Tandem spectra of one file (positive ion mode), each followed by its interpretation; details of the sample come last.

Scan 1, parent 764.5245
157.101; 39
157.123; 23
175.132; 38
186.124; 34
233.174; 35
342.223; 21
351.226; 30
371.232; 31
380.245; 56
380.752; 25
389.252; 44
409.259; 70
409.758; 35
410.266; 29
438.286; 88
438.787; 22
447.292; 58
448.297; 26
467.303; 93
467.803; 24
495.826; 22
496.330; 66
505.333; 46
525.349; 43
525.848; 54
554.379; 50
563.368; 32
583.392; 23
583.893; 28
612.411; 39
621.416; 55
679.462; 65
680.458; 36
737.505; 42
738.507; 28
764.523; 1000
Small ions: 157.123 C9H17O2+, 157.101 C12H13+. RT 14.3 min.

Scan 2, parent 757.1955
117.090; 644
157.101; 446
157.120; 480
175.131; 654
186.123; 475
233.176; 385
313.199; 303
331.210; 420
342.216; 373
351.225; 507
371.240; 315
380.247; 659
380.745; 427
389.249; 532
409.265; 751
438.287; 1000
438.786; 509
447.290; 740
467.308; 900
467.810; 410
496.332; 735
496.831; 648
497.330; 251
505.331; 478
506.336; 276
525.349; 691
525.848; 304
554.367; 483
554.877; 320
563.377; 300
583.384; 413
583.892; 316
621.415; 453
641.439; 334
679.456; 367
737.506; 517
Small ions: 157.101 C12H13+. RT 13.8 min.

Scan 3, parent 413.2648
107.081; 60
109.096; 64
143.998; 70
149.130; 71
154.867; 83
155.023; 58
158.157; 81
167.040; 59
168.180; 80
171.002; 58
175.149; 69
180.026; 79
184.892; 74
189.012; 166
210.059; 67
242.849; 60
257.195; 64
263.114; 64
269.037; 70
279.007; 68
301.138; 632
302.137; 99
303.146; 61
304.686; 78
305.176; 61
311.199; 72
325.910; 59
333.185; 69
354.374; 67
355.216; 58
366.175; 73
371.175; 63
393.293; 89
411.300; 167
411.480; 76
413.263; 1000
Best ion formula, uncertain: C24H38NaO4+. RT 13.5 min.

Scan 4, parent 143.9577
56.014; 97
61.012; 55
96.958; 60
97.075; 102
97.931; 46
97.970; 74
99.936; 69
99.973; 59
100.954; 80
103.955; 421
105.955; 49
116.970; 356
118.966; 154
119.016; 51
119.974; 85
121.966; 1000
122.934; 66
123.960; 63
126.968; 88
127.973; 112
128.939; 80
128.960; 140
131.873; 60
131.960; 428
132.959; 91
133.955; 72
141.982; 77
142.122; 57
Likely inorganic or metal-containing ion. RT 16.3 min.

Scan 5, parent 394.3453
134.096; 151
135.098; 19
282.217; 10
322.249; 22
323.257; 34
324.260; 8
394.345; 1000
Ion C28H44N+, likely [M+H]+ of C28H43N; structure open. A better scan would help confirm this. RT 14.1 min.
Structure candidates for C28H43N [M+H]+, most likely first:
DODPA, CC(C)(C)CC(C)(C)c1ccc(Nc2ccc(C(C)(C)CC(C)(C)C)cc2)cc1 0.30
CCC(C)CC(C)(C)c1ccc(Nc2ccc(C(C)(C)CC(C)(C)C)cc2)cc1 0.05
other 0.65
Fragment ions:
394.345 = precursor
134.096 = C9H12N+

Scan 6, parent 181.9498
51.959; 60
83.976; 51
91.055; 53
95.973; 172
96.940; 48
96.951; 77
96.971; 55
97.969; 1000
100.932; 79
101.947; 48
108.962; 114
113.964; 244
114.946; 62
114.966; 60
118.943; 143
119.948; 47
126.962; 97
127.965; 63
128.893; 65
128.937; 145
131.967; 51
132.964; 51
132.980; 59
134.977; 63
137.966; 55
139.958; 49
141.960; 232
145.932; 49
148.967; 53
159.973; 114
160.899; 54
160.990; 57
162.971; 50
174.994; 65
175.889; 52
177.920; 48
Likely inorganic or metal-containing ion. A better scan would help confirm this. RT 16.5 min.

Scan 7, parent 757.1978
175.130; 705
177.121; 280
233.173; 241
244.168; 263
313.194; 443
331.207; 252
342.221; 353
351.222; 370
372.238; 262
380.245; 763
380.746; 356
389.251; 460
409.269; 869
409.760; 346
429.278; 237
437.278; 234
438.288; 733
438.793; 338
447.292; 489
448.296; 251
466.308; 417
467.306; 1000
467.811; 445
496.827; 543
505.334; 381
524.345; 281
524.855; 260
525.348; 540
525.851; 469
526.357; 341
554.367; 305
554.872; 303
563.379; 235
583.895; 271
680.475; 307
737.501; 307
No confident match or formula. RT 14.3 min.

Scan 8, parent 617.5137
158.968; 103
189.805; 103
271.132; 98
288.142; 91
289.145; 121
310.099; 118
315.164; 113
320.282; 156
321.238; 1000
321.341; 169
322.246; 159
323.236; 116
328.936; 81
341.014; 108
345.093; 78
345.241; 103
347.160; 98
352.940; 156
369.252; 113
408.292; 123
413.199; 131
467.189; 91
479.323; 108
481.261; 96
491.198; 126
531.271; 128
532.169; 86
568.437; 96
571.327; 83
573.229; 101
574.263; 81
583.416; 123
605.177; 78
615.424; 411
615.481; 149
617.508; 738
Best ion formula, uncertain: C37H70NaO5+. A better scan would help confirm this. RT 15.8 min.

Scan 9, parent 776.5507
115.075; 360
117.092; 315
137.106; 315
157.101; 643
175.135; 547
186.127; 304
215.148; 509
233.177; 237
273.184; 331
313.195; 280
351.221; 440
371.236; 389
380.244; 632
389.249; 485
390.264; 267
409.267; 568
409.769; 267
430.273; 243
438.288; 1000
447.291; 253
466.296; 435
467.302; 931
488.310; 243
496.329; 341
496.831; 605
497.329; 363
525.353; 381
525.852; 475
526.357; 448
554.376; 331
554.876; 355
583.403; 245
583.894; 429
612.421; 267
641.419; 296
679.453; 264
Small ions: 157.101 C12H13+, 117.092 C6H13O2+. RT 15.1 min.

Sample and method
The study covers: Homo sapiens, Rattus norvegicus
MS platform: maXis
Preparation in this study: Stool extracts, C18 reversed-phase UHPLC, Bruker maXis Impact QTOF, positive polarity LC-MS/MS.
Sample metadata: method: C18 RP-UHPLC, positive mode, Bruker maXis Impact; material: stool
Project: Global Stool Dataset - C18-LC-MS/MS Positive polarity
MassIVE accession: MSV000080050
